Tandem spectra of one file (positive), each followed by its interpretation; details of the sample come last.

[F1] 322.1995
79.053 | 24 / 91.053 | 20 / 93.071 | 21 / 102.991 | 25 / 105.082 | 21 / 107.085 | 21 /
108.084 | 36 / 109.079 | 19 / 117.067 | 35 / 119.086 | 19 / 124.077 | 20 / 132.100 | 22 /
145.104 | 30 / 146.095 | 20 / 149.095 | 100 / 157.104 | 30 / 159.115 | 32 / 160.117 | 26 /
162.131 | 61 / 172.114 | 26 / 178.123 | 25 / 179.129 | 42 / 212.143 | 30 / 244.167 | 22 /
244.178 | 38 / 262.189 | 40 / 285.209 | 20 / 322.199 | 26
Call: Ion formula C18H28NO4+; adduct and structure open. This scan alone may not settle the call. Much of the strong signal is not assigned to this ion. RT = 7.6 min

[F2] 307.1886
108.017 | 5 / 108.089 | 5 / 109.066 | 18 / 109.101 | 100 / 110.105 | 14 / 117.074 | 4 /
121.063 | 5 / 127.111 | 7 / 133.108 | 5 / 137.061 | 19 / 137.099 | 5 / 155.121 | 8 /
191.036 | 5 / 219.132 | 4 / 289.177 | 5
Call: Ion formula probably C18H27O4+. This scan alone may not settle the call. Confidence 0.87. RT = 7.6 min.
Peaks:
m/z 109.101 C8H13+
m/z 127.111 C8H15O+

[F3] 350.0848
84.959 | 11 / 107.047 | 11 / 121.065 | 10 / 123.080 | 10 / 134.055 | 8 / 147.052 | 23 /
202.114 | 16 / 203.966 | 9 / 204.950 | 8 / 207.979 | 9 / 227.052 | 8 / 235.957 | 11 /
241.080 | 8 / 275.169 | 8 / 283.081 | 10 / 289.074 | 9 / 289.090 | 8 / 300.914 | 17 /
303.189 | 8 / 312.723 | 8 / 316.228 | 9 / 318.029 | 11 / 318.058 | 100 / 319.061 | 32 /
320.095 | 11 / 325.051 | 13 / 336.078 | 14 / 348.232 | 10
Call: Mass differences fit CH4O to 318.058. RT = 7.7 min

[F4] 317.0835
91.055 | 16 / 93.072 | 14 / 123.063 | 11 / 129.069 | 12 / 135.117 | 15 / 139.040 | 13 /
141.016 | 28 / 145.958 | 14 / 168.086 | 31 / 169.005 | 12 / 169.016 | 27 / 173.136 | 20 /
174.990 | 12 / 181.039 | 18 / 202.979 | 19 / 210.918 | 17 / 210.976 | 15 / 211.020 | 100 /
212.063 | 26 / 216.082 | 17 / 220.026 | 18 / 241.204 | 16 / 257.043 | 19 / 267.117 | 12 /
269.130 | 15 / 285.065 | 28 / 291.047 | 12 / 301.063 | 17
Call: Small ions: 139.040 C7H7O3+. RT = 7.7 min

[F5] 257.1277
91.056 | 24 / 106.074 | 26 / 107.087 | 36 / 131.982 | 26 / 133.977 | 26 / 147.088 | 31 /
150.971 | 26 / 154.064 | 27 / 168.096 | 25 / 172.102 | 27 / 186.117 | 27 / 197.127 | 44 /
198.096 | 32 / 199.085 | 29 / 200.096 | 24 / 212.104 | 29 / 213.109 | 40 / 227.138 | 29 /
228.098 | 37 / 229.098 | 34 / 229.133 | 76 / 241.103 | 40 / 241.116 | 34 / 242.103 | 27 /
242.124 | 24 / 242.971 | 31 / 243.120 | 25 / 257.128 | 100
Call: Ion formula probably C15H17N2O2+. Much of the strong signal is not assigned to this ion. RT = 7.8 min

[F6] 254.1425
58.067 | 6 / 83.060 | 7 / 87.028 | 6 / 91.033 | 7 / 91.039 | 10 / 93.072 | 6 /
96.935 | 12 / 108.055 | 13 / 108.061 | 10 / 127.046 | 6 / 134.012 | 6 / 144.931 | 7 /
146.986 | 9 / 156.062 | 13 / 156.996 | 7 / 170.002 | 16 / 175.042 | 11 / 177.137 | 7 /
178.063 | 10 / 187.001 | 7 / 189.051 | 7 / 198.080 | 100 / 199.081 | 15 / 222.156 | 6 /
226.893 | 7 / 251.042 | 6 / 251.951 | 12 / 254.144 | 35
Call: Tentatively Irgarol, CSc1nc(NC2CC2)nc(NC(C)(C)C)n1 (C11H19N5S, [M+H]+). Confidence 0.61. RT = 7.9 min.
Possible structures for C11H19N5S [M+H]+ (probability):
Irgarol, CSc1nc(NC2CC2)nc(NC(C)(C)C)n1, p=61%
not listed, p=39%
Peaks:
m/z 83.060 C4H7N2+
m/z 91.033 C2H7N2S+
m/z 108.055 C5H6N3+
m/z 198.080 C7H12N5S+ (loss of C4H8)
m/z 254.144 precursor

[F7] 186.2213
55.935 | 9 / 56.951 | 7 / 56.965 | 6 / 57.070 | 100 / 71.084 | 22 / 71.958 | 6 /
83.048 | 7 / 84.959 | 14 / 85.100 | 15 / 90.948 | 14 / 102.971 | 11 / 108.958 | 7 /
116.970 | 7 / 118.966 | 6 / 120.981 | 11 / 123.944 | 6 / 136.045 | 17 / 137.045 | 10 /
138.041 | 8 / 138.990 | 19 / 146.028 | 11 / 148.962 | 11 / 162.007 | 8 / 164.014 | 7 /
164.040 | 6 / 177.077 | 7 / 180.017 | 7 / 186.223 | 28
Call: Ion formula C12H28N+; adduct and structure open. RT = 7.9 min

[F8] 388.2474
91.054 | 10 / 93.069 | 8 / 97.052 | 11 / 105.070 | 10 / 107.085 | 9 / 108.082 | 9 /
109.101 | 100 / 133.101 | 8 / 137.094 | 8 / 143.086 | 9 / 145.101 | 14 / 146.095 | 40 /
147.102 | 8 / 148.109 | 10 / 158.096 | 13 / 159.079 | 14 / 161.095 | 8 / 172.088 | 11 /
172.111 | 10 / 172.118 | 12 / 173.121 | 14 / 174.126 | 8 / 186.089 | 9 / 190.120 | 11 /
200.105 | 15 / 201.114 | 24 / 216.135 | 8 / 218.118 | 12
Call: Ion formula probably C23H34NO4+. Confidence 0.63. RT = 8.0 min.
Peaks:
m/z 91.054 C7H7+
m/z 93.069 C7H9+
m/z 105.070 C8H9+
m/z 107.085 C8H11+
m/z 108.082 C7H10N+
m/z 109.101 C8H13+
m/z 133.101 C10H13+
m/z 143.086 C11H11+
m/z 145.101 C11H13+
m/z 147.102 C7H15O3+
m/z 158.096 C11H12N+
m/z 172.088 C12H12O+•
m/z 172.111 C12H14N+
m/z 201.114 C13H15NO+•
m/z 218.118 C13H16NO2+

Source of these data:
Sample origin: Dictyotales
Mass spectrometer: UHPLC-ESI-MS qTof
Preparation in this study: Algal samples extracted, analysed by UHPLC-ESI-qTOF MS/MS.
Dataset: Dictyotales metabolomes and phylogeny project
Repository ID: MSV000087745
